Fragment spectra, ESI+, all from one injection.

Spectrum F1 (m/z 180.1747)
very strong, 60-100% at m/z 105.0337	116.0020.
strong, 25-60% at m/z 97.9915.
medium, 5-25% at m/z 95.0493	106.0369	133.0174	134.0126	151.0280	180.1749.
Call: Composition C12H22N+; not identified further. This scan alone may not settle the call. Much of the strong signal is not assigned to this ion. RT = 453 s

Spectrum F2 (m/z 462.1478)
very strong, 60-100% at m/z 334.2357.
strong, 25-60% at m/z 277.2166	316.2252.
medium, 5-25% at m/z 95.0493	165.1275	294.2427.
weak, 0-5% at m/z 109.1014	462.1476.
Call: By mass alone: 165.1275 C11H17O+, 95.0493 C6H7O+. RT = 595 s

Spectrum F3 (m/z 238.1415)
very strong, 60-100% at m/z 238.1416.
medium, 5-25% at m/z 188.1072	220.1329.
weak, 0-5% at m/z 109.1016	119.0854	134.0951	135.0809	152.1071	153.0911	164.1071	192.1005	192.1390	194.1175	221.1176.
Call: Composition C11H21NNaO3+; not identified further. This ion alone may not settle the call. RT = 364 s

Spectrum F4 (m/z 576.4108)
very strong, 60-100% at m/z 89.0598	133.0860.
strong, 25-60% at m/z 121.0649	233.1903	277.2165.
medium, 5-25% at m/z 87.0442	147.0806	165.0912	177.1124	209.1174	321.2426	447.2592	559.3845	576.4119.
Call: Tentatively Anapoe-X-114, CC(C)(C)CC(C)(C)c1ccc(OCCOCCOCCOCCOCCOCCOCCOCCO)cc1 (C30H54O9, [M+NH4]+). Estimated probability 0.53. RT = 630 s.
Ranked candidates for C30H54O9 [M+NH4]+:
- Anapoe-X-114, CC(C)(C)CC(C)(C)c1ccc(OCCOCCOCCOCCOCCOCCOCCOCCO)cc1 0.53
- CCCCCCCCc1ccc(OCCOCCOCCOCCOCCOCCOCCOCCO)cc1 0.11
- not listed 0.36
Assigned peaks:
- m/z 576.4119 precursor
- m/z 559.3845 C30H55O9+ (loss of NH3)
- m/z 447.2592 C22H39O9+
- m/z 277.2165 C18H29O2+
- m/z 233.1903 C16H25O+
- m/z 209.1174 C12H17O3+
- m/z 177.1124 C8H17O4+
- m/z 165.0912 C10H13O2+
- m/z 147.0806 C10H11O+
- m/z 133.0860 C6H13O3+
- m/z 121.0649 C8H9O+
- m/z 89.0598 C4H9O2+
- m/z 87.0442 C4H7O2+

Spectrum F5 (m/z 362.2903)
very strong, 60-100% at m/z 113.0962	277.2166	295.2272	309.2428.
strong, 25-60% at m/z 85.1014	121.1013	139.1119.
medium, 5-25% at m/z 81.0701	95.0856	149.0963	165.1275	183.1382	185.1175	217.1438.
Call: A weak lead: FA 18:1;O3 methyl ester, C19H36O5, [M+NH4]+. Estimated probability 0.56. RT = 586 s.
Assigned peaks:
- m/z 309.2428 C19H33O3+ (loss of 2 H2O + NH3)
- m/z 295.2272 C18H31O3+ (loss of CH9NO2)
- m/z 277.2166 C18H29O2+ (loss of CH11NO3)
- m/z 217.1438 C11H21O4+
- m/z 185.1175 C10H17O3+
- m/z 183.1382 C11H19O2+
- m/z 165.1275 C11H17O+
- m/z 149.0963 C10H13O+
- m/z 139.1119 C9H15O+
- m/z 121.1013 C9H13+
- m/z 113.0962 C7H13O+
- m/z 95.0856 C7H11+
- m/z 85.1014 C6H13+
- m/z 81.0701 C6H9+

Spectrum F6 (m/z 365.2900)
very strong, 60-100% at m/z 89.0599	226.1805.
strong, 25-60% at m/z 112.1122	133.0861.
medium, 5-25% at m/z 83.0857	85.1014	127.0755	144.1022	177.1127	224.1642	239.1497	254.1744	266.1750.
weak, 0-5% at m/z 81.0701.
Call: Tentative composition C19H41O6+. This ion alone may not settle the call. Estimated probability 0.86. RT = 611 s.
Assigned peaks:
- m/z 239.1497 C10H23O6+
- m/z 177.1127 C8H17O4+
- m/z 133.0861 C6H13O3+
- m/z 127.0755 C7H11O2+
- m/z 89.0599 C4H9O2+
- m/z 85.1014 C6H13+
- m/z 83.0857 C6H11+
- m/z 81.0701 C6H9+

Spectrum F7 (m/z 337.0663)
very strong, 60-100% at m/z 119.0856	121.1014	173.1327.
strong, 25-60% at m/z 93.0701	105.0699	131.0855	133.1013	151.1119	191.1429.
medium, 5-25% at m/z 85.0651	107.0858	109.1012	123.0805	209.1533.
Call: By mass alone: 133.1013 C10H13+, 131.0855 C10H11+, 123.0805 C8H11O+, 121.1014 C9H13+, 119.0856 C9H11+, 109.1012 C8H13+, 107.0858 C8H11+, 105.0699 C8H9+, 93.0701 C7H9+, 85.0651 C5H9O+. Candidate ion formulas, none certain: C14H18BrN4O+ 0.13. RT = 541 s

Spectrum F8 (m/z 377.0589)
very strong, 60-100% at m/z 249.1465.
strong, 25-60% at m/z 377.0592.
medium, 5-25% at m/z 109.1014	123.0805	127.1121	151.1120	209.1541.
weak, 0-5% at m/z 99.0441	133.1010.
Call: By mass alone: 151.1120 C10H15O+, 127.1121 C8H15O+, 123.0805 C8H11O+, 109.1014 C8H13+. RT = 538 s

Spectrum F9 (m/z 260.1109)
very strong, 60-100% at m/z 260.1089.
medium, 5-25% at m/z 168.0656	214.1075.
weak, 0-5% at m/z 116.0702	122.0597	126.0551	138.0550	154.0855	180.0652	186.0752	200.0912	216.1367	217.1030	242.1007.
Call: Losses from the precursor: H2O to 242.1007. RT = 137 s

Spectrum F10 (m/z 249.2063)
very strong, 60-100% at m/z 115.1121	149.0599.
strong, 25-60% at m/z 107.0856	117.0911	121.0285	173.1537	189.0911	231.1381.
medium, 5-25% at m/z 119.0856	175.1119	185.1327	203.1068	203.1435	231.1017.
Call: Ion C13H29O4+, likely [M+H]+ of C13H28O4; structure open. RT = 502 s

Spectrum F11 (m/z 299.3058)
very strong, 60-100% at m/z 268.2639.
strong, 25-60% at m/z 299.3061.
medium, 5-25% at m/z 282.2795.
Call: Tentatively N-[3-(methylamino)propyl]tetradecanamide, CCCCCCCCCCCCCC(=O)NCCCNC or a related isomer (C18H38N2O, [M+H]+). Estimated probability 0.66. RT = 586 s.
Ranked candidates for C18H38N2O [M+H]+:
- N-[3-(methylamino)propyl]tetradecanamide, CCCCCCCCCCCCCC(=O)NCCCNC 0.66
- not listed 0.34
Assigned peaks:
- m/z 299.3061 precursor
- m/z 282.2795 C18H36NO+ (loss of NH3)
- m/z 268.2639 C17H34NO+ (loss of CH5N)

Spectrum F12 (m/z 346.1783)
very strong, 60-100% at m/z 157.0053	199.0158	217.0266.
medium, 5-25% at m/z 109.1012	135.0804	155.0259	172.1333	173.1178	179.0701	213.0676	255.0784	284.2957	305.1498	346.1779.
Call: By mass alone: 173.1178 C9H17O3+, 172.1333 C9H18NO2+, 135.0804 C9H11O+, 109.1012 C8H13+. RT = 591 s

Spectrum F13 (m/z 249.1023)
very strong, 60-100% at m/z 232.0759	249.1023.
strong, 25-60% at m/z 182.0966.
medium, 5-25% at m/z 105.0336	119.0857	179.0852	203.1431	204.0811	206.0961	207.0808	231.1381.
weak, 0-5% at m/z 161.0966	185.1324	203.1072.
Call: Tentatively 2-cyano-3,3-diphenylprop-2-enamide, N#CC(C(N)=O)=C(c1ccccc1)c1ccccc1 or a related isomer (C16H12N2O, [M+H]+). Estimated probability 0.50. RT = 471 s.
Ranked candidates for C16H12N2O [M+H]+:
- 2-cyano-3,3-diphenylprop-2-enamide, N#CC(C(N)=O)=C(c1ccccc1)c1ccccc1 0.27
- not listed 0.73
Assigned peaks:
- m/z 249.1023 precursor
- m/z 232.0759 C16H10NO+ (loss of NH3)
- m/z 207.0808 C15H11O+ (loss of CH2N2)
- m/z 206.0961 C15H12N+ (loss of HNCO)
- m/z 204.0811 C15H10N+ (loss of CH3NO)
- m/z 182.0966 C13H12N+ (loss of C3HNO)
- m/z 179.0852 C14H11+ (loss of C2H2N2O)
- m/z 105.0336 C7H5O+

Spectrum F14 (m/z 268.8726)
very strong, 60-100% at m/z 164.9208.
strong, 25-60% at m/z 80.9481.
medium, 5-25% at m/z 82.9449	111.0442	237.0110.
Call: Likely inorganic or metal-containing ion. Estimated probability 0.80. RT = 47 s

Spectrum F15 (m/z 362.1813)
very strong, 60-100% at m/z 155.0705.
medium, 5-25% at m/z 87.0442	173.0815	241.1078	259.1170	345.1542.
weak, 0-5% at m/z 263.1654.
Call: Tentatively CC1CC(=O)OC(C)CC(=O)OC(C)CC(=O)OC(C)CC(=O)O1 (C16H24O8, [M+NH4]+). Estimated probability 0.60. RT = 500 s.
Ranked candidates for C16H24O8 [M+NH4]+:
- CC1CC(=O)OC(C)CC(=O)OC(C)CC(=O)OC(C)CC(=O)O1 0.60
- not listed 0.40
Assigned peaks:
- m/z 345.1542 C16H25O8+ (loss of NH3)
- m/z 259.1170 C12H19O6+
- m/z 241.1078 C12H17O5+
- m/z 173.0815 C8H13O4+
- m/z 155.0705 C8H11O3+
- m/z 87.0442 C4H7O2+

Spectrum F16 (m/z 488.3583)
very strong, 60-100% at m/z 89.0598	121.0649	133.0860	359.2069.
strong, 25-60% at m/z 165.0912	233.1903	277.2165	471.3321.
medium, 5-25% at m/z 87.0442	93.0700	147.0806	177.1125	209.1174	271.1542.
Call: Likely CC(C)(C)CC(C)(C)c1ccc(OCCOCCOCCOCCOCCOCCO)cc1 (C26H46O7, [M+NH4]+). Class: Benzene and substituted derivatives. Estimated probability 0.78. RT = 632 s.
Ranked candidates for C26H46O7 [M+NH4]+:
- CC(C)(C)CC(C)(C)c1ccc(OCCOCCOCCOCCOCCOCCO)cc1 0.78
- not listed 0.22
Assigned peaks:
- m/z 471.3321 C26H47O7+ (loss of NH3)
- m/z 359.2069 C18H31O7+ from *c1ccc(OCCOCCOCCOCCOCCOCCO)cc1
- m/z 271.1542 C14H23O5+
- m/z 233.1903 C16H25O+ from *CCOc1ccc(C(C)(C)CC(C)(C)C)cc1
- m/z 209.1174 C12H17O3+
- m/z 165.0912 C10H13O2+
- m/z 147.0806 C10H11O+
- m/z 121.0649 C8H9O+
- m/z 93.0700 C7H9+
- m/z 87.0442 C4H7O2+

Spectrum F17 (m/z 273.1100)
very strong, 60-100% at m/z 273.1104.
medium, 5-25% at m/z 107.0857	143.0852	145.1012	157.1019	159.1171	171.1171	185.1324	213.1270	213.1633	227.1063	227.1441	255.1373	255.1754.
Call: Ion C14H18NaO4+, likely [M+Na]+ of C14H18O4; structure open. Estimated probability 0.81. RT = 493 s.
Assigned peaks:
- m/z 273.1104 precursor
- m/z 171.1171 C13H15+
- m/z 159.1171 C12H15+
- m/z 157.1019 C12H13+
- m/z 145.1012 C11H13+
- m/z 143.0852 C11H11+
- m/z 107.0857 C8H11+

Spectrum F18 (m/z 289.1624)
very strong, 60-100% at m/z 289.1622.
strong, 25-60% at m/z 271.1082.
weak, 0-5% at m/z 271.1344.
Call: Tentative composition C12H26NaO6+. This ion alone may not settle the call. RT = 227 s

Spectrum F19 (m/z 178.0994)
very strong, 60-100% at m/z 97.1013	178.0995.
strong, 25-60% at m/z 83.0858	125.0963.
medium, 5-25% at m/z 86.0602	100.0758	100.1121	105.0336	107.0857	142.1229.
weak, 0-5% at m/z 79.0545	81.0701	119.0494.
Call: Tentatively 8-chlorooctanamide, NC(=O)CCCCCCCCl (C8H16ClNO, [M+H]+). Class: Fatty Acyls. Estimated probability 0.64. RT = 414 s.
Ranked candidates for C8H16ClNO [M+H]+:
- 8-chlorooctanamide, NC(=O)CCCCCCCCl 0.64
- not listed 0.36
Assigned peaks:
- m/z 178.0995 precursor
- m/z 142.1229 C8H16NO+ (loss of HCl)
- m/z 100.1121 C6H14N+ (loss of C2H3ClO)
- m/z 100.0758 C5H10NO+ (loss of C3H7Cl)
- m/z 97.1013 C7H13+ (loss of CH4ClNO)
- m/z 86.0602 C4H8NO+ (loss of C4H9Cl)
- m/z 83.0858 C6H11+ (loss of C2H6ClNO)
- m/z 81.0701 C6H9+ (loss of C2H8ClNO)
- m/z 79.0545 C6H7+ (loss of C2H10ClNO)

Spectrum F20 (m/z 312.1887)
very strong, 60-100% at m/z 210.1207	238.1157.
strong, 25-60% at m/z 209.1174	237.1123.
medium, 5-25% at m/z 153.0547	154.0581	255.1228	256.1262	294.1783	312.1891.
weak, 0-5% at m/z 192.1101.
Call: Tentative composition C13H27N3NaO4+. Estimated probability 0.65. RT = 566 s.
Assigned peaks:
- m/z 312.1891 precursor
- m/z 294.1783 C13H25N3NaO3+ (loss of H2O)
- m/z 256.1262 C9H19N3NaO4+ (loss of C4H8)
- m/z 238.1157 C9H17N3NaO3+ (loss of C4H10O)
- m/z 210.1207 C8H17N3NaO2+
- m/z 209.1174 C12H17O3+
- m/z 192.1101 C8H15N3NaO+
- m/z 154.0581 C4H9N3NaO2+
- m/z 153.0547 C8H9O3+

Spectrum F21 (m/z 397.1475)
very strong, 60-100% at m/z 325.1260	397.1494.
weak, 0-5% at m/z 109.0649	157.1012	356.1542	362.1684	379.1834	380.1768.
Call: Tentative composition C17H26NaO9+. This ion alone may not settle the call. Estimated probability 0.68. RT = 445 s.
Assigned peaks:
- m/z 397.1494 precursor
- m/z 325.1260 C14H22NaO7+ (loss of C3H4O2)
- m/z 157.1012 C12H13+
- m/z 109.0649 C7H9O+

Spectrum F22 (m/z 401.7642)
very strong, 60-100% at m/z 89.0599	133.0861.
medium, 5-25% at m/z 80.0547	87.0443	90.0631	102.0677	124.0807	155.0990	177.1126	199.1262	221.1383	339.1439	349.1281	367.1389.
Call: By mass alone: 133.0861 C6H13O3+, 89.0599 C4H9O2+, 87.0443 C4H7O2+. RT = 314 s

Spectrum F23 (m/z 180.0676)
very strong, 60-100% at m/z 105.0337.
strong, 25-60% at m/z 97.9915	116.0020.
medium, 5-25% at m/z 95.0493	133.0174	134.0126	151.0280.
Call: Reads as calcium adduct ion (CaC6H15NONa+). Estimated probability 0.50. RT = 454 s

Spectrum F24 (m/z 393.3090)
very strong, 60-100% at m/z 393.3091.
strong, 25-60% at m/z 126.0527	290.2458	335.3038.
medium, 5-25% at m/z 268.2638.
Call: Likely Myristamidopropyl betaine, CCCCCCCCCCCCCC(=O)NCCC[N+](C)(C)CC(=O)[O-] or a close isomer (C21H42N2O3, [M+Na]+). Class: Carboxylic acids and derivatives. Estimated probability 0.74. RT = 585 s.
Ranked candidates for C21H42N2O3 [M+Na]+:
- Myristamidopropyl betaine, CCCCCCCCCCCCCC(=O)NCCC[N+](C)(C)CC(=O)[O-] 0.74
- not listed 0.26
Assigned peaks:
- m/z 393.3091 precursor
- m/z 335.3038 C19H40N2NaO+ (loss of C2H2O2)
- m/z 290.2458 C17H33NNaO+
- m/z 268.2638 C17H34NO+
- m/z 126.0527 C4H9NNaO2+

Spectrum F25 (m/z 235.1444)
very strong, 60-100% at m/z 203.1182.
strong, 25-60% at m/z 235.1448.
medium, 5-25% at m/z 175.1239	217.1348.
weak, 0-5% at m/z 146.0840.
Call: Ion C13H19N2O2+, likely [M+H]+ of C13H18N2O2; structure open. Estimated probability 0.73. RT = 225 s.
Assigned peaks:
- m/z 235.1448 precursor
- m/z 217.1348 C13H17N2O+ (loss of H2O)
- m/z 203.1182 C12H15N2O+ (loss of CH4O)
- m/z 175.1239 C11H15N2+ (loss of C2H4O2)

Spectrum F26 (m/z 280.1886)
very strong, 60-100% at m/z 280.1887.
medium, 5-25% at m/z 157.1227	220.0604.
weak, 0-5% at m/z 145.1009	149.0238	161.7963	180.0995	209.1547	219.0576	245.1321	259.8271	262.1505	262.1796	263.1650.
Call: Composition C14H27NNaO3+; not identified further. This ion alone may not settle the call. RT = 497 s

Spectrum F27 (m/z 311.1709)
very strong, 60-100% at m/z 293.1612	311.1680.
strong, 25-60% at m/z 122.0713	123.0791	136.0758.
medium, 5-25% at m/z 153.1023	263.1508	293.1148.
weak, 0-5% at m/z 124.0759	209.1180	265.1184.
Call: Losses from the precursor: H2O to 293.1612. Candidate ion formulas, none certain: C14H23N4O4+ 0.68. If right, neutral C14H22N4O4, [M+H]+. Under C14H23N4O4+: fragment formulas: 293.1612 C14H21N4O3+, 265.1184 C13H17N2O4+, 263.1508 C13H19N4O2+, 209.1180 C12H17O3+, 153.1023 C8H13N2O+, 136.0758 C8H10NO+, 122.0713 C6H8N3+. RT = 115 s

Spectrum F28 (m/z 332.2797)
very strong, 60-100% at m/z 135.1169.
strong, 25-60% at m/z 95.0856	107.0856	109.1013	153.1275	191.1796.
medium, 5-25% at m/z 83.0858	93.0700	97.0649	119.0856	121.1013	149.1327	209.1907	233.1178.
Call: Ion C18H38NO4+, likely [M+NH4]+ of C18H34O4; structure open. Estimated probability 0.89. RT = 588 s.
Ranked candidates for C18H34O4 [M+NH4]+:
- CC(C)CC(C)(C#CC(C)(CC(C)C)OCCO)OCCO 0.29
- not listed 0.71
Assigned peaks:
- m/z 153.1275 C10H17O+
- m/z 149.1327 C11H17+
- m/z 135.1169 C10H15+
- m/z 121.1013 C9H13+
- m/z 119.0856 C9H11+
- m/z 109.1013 C8H13+
- m/z 107.0856 C8H11+
- m/z 97.0649 C6H9O+
- m/z 95.0856 C7H11+
- m/z 93.0700 C7H9+
- m/z 83.0858 C6H11+

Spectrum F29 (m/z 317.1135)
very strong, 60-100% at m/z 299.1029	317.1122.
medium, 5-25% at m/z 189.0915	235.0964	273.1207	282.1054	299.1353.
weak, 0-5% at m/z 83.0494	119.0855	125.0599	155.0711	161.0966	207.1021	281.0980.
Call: Composition C16H17N2O5+; not identified further. This scan alone may not settle the call. Estimated probability 0.96. RT = 213 s.
Assigned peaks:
- m/z 317.1122 precursor
- m/z 299.1029 C16H15N2O4+ (loss of H2O)
- m/z 235.0964 C13H15O4+ (loss of C3H2N2O)
- m/z 207.1021 C12H15O3+
- m/z 189.0915 C12H13O2+
- m/z 161.0966 C11H13O+
- m/z 155.0711 C8H11O3+
- m/z 125.0599 C7H9O2+
- m/z 119.0855 C9H11+
- m/z 83.0494 C5H7O+

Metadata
Source given for the study: environmental samples
Instrument: Q Exactive
Run details: extract: solid phase extraction (PPL), methanol; material: dissolved organic matter from seawater (PPL extract); method: C18 reverse phase, Q Exactive, positive ESI
Study: Lab ETNP 2017 and 2018
Tags: DOM, marine metabolomes
